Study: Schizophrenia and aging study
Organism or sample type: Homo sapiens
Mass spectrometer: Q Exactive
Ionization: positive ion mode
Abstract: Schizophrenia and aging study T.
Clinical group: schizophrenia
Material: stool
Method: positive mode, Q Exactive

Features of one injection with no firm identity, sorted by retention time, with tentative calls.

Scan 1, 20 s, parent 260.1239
strong (>30%): 260.1239 [C10H18N3O5+ precursor]
medium (5-30%): 130.0501 [C5H8NO3+] 146.0925 [C5H12N3O2+] 200.1032 [C8H14N3O3+ (loss of C2H4O2)] 242.1134 [C10H16N3O4+ (loss of H2O)]
weak (<5%): 84.0444 [C4H6NO+] 84.0808 [C5H10N+] 86.0601 [C4H8NO+] 87.0440 [C4H7O2+] 97.0284 [C5H5O2+] 114.0551 [C5H8NO2+] 114.0662 [C4H8N3O+] 130.0864 [C6H12NO2+] 182.0927 [C8H12N3O2+ (loss of C2H6O3)] 214.1075 241.1178 242.1018 244.1176
-> Tentative composition C10H18N3O5+.

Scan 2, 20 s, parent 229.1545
strong (>30%): 229.1544 [C11H21N2O3+ precursor]
medium (5-30%): 70.0654 [C4H8N+] 86.0600 [C4H8NO+] 100.0756 [C5H10NO+] 114.0663 142.0864 [C7H12NO2+ (loss of C4H9NO)] 144.0769 184.1082 184.1334 [C10H18NO2+ (loss of CH3NO)] 200.1032 211.1077 212.1029
weak (<5%): 60.0812 [C3H10N+] 81.0336 [C5H5O+] 87.0440 [C4H7O2+] 182.0927 184.0971 [C9H14NO3+ (loss of C2H7N)] 212.0918
-> Ion formula C11H21N2O3+; adduct and structure open. A better scan would help confirm this.

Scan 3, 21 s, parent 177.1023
strong (>30%): 177.1023 [C10H13N2O+ precursor]
medium (5-30%): 80.0496 [C5H6N+ (loss of C5H7NO)] 84.0444 [C4H6NO+ (loss of C6H7N)] 98.0600 [C5H8NO+ (loss of C5H5N)] 101.0597 132.0809 [C9H10N+ (loss of CH3NO)] 133.0319 140.1071
weak (<5%): 55.0547 [C4H7+] 58.0655 [C3H8N+] 112.1121 130.0500 130.0652 [C9H8N+ (loss of CH5NO)] 130.0864 130.1228 146.0601 [C9H8NO+ (loss of CH5N)] 158.1176 158.1286
-> Ion C10H13N2O+, likely [M+H]+ of C10H12N2O; structure open.
Candidates for C10H12N2O [M+H]+, with the chance of each: cotinine, CN1C(=O)CCC1c1cccnc1 (0.26); none of these (0.74)

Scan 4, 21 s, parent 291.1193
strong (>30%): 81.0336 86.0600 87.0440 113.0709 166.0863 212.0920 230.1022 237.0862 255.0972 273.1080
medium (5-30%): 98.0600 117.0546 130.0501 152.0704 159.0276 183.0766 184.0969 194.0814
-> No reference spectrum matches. No formula scored well. Losses from the precursor: H2O to 273.1080. Fragments with one fitting formula: 152.0704 C8H10NO2+, 130.0501 C5H8NO3+, 117.0546 C5H9O3+, 113.0709 C5H9N2O+, 98.0600 C5H8NO+, 87.0440 C4H7O2+, 86.0600 C4H8NO+, 81.0336 C5H5O+.

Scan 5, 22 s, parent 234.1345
strong (>30%): 234.1347 [C11H16N5O+ precursor]
medium (5-30%): 162.0773 [C7H8N5+ (loss of C4H8O)]
weak (<5%): 95.0603 [C5H7N2+] 96.0443 [C5H6NO+] 98.0965 [C6H12N+] 108.0444 [C6H6NO+] 111.0440 116.1071 124.0395 127.0503 150.0774 [C6H8N5+ (loss of C5H8O)] 162.1024 [C9H12N3+ (loss of C2H4N2O)] 163.0809 174.0775 [C8H8N5+ (loss of C3H8O)] 188.0819 [C10H10N3O+ (loss of CH6N2)] 216.1239 [C11H14N5+ (loss of H2O)] 216.1591 218.0811
-> Ion C11H16N5O+, likely [M+H]+ of C11H15N5O; structure open. A better scan would help confirm this.

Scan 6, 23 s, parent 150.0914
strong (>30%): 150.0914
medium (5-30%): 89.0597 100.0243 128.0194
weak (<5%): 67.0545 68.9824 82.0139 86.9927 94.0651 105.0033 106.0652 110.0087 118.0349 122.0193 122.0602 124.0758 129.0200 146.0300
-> Tentative composition C9H12NO+.

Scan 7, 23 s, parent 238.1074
strong (>30%): 238.1073 [C12H16NO4+ precursor]
medium (5-30%): 96.0443 [C5H6NO+] 111.0441 [C6H7O2+] 122.0601 [C7H8NO+] 220.0968 [C12H14NO3+ (loss of H2O)] 221.0918 222.0761 [C11H12NO4+ (loss of CH4)] 224.0902
weak (<5%): 55.0547 [C4H7+] 83.0492 [C5H7O+] 87.0440 [C4H7O2+] 101.0597 [C5H9O2+] 138.0552 [C7H8NO2+] 140.0708 [C7H10NO2+ (loss of C5H6O2)] 191.0817 192.1023 [C11H14NO2+ (loss of CH2O2)] 193.0975 222.1124
-> Ion C12H16NO4+, likely [M+H]+ of C12H15NO4; structure open. A better scan would help confirm this.

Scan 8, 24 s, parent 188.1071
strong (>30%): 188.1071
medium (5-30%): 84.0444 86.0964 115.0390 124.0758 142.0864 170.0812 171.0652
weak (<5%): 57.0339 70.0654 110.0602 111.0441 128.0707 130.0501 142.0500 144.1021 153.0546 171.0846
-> Tentative composition C12H14NO+. This ion alone may not settle the call.
